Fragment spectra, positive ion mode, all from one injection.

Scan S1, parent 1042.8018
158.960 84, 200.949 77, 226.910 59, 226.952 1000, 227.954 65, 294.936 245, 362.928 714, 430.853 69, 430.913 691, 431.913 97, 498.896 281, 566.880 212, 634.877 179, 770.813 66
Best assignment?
Probably not a sample metabolite as such: salt cluster ion, C15H13O28F3Na15+. Estimated probability 0.95. RT = 10.8 min

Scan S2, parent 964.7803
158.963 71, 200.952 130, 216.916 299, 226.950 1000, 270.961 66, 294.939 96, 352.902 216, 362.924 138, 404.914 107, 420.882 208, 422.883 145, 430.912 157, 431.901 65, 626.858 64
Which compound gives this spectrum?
Probably not a sample metabolite as such: salt cluster ion, C13H13O26ClNa15+. This scan alone may not settle the call. Estimated probability 0.70. RT = 10.8 min

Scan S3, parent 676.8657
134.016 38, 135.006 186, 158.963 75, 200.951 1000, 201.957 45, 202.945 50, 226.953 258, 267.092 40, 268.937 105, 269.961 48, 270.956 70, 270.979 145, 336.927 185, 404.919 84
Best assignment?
Likely inorganic or metal-containing ion. Estimated probability 0.80. RT = 10.5 min

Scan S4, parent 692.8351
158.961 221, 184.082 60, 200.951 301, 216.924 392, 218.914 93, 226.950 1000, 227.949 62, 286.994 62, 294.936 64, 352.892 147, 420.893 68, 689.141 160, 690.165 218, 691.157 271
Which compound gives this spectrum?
Likely inorganic or metal-containing ion. Estimated probability 0.80. RT = 10.4 min

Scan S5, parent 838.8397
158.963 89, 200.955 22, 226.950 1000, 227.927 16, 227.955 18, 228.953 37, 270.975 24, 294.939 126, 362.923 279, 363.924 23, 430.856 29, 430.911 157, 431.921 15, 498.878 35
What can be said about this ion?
Probably not a sample metabolite as such: salt cluster ion, C12H8O20F6Na11+. Estimated probability 0.89. RT = 10.7 min

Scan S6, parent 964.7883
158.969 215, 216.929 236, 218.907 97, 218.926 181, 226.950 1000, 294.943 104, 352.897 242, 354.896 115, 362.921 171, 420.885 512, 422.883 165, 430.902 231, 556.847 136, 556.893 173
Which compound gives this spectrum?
Probably not a sample metabolite as such: salt cluster ion, C13H13O26ClNa15+. This scan alone may not settle the call. Estimated probability 0.68. RT = 10.0 min

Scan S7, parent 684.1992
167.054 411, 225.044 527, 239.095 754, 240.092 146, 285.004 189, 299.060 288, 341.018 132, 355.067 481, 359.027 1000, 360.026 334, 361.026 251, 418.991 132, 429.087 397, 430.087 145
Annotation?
Likely siloxane background ion. Estimated probability 0.95. RT = 10.3 min

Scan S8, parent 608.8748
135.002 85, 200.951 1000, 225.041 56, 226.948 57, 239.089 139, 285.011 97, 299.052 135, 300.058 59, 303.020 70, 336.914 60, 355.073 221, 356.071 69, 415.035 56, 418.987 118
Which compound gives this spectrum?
Probably not a sample metabolite as such: salt cluster ion, C7H9N2O18Na7K+. Estimated probability 0.79. RT = 9.9 min

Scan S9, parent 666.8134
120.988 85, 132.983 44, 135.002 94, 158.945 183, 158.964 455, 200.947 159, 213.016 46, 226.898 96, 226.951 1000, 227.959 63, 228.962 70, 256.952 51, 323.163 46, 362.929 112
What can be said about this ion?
Likely inorganic or metal-containing ion. Estimated probability 0.80. RT = 10.9 min

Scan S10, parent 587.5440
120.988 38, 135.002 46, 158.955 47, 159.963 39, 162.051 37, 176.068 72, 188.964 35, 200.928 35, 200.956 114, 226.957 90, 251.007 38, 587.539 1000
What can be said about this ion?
Likely inorganic or metal-containing ion. This scan alone may not settle the call. Estimated probability 0.78. RT = 10.6 min

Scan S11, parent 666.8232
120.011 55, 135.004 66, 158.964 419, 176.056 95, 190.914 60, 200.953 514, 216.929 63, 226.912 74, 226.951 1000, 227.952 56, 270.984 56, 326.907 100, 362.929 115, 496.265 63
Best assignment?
Likely inorganic or metal-containing ion. Estimated probability 0.80. RT = 10.0 min

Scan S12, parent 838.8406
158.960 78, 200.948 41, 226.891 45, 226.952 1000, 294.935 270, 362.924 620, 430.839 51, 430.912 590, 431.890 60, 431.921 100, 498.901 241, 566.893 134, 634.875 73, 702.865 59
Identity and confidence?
Probably not a sample metabolite as such: salt cluster ion, C12H8O20F6Na11+. Estimated probability 0.89. RT = 10.2 min

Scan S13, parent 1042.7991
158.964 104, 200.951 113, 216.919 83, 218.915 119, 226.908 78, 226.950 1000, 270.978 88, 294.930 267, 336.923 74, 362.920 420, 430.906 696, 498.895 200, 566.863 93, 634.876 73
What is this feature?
Probably not a sample metabolite as such: salt cluster ion, C15H13O28F3Na15+. Estimated probability 0.70. RT = 9.9 min

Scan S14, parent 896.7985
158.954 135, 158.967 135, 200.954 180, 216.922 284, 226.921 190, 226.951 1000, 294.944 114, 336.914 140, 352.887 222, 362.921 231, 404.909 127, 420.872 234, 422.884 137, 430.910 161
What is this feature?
Probably not a sample metabolite as such: salt cluster ion, C12H12O24ClNa14+. This scan alone may not settle the call. Estimated probability 0.84. RT = 10.6 min

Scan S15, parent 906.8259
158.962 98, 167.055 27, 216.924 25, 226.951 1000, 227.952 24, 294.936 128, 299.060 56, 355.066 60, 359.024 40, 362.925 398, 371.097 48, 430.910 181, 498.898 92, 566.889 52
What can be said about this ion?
Probably not a sample metabolite as such: salt cluster ion, C13H13O26Na14+. Estimated probability 0.90. RT = 10.7 min

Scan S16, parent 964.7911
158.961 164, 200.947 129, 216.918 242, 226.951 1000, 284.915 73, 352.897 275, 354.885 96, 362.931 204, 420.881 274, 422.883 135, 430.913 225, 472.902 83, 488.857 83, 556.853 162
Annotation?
Probably not a sample metabolite as such: salt cluster ion, C13H13O26ClNa15+. This scan alone may not settle the call. Estimated probability 0.66. RT = 10.7 min

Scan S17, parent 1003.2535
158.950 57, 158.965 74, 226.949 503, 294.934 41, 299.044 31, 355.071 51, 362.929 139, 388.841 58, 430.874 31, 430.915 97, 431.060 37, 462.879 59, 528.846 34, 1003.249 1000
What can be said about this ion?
Likely siloxane background ion. This scan alone may not settle the call. Estimated probability 0.93. RT = 10.2 min

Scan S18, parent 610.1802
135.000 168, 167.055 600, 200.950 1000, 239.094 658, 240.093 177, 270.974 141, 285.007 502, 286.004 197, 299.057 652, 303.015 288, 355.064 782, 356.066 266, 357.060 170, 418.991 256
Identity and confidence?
Likely siloxane background ion. Estimated probability 0.95. RT = 9.9 min

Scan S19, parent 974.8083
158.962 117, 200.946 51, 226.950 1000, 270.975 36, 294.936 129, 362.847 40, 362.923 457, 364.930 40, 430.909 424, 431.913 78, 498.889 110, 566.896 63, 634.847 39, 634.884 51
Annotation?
Ion formula probably C63H108NO6+. This scan alone may not settle the call. Much of the strong signal is not assigned to this ion. RT = 10.4 min

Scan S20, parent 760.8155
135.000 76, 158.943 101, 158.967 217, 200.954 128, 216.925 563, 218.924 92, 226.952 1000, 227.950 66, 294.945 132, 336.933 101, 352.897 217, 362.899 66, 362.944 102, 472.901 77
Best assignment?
Probably not a sample metabolite as such: salt cluster ion, C10H10O20ClNa12+. Estimated probability 0.53. RT = 10.8 min

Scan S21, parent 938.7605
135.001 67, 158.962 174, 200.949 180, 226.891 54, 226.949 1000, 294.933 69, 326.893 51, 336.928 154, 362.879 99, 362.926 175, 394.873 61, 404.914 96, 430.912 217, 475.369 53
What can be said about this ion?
Probably not a sample metabolite as such: salt cluster ion, C10H17O27P2Na10K2+. This scan alone may not settle the call. Estimated probability 0.61. RT = 10.0 min

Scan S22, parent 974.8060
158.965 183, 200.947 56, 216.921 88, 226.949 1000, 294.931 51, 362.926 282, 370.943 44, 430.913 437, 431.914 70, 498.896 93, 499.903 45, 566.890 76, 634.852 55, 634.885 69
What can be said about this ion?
Ion formula probably C63H108NO6+. This scan alone may not settle the call. Much of the strong signal is not assigned to this ion. RT = 9.9 min

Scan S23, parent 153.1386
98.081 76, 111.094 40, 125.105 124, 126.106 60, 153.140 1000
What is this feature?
Ion formula C9H17N2+; adduct and structure open. This scan alone may not settle the call. RT = 11.1 min

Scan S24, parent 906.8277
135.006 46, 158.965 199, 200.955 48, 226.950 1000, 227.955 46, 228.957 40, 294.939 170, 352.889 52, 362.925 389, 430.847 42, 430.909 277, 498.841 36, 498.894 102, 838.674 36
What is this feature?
Probably not a sample metabolite as such: salt cluster ion, C13H13O26Na14+. This scan alone may not settle the call. Estimated probability 0.88. RT = 10.1 min

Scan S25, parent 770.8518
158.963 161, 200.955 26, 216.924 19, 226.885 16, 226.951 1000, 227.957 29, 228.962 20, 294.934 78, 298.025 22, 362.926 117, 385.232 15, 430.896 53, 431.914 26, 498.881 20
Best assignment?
Probably not a sample metabolite as such: salt cluster ion, C11H7O18F6Na10+. Estimated probability 0.90. RT = 10.1 min

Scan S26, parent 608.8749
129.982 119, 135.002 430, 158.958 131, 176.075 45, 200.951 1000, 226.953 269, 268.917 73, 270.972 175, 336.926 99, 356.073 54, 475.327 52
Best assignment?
Likely inorganic or metal-containing ion. Estimated probability 0.80. RT = 10.9 min

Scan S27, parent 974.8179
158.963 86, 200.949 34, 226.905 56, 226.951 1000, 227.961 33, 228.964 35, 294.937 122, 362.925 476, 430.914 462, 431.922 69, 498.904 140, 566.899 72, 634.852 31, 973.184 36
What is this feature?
Probably not a sample metabolite as such: salt cluster ion, C14H14O28Na15+. Estimated probability 0.65. RT = 10.9 min

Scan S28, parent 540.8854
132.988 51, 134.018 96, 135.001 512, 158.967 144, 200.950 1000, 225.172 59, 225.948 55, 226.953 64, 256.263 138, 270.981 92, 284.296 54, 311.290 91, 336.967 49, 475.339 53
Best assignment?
Likely inorganic or metal-containing ion. Estimated probability 0.80. RT = 10.8 min

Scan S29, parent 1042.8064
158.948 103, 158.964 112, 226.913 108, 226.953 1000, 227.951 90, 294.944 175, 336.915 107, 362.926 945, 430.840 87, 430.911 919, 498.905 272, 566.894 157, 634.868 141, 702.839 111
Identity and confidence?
Probably not a sample metabolite as such: salt cluster ion, C15H13O28F3Na15+. Estimated probability 0.95. RT = 10.3 min

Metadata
Source given for the study: animalia
Instrument: maXis
Preparation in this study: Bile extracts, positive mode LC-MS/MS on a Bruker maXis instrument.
Material: bile
Method: positive mode LC-MS/MS, maXis
Title: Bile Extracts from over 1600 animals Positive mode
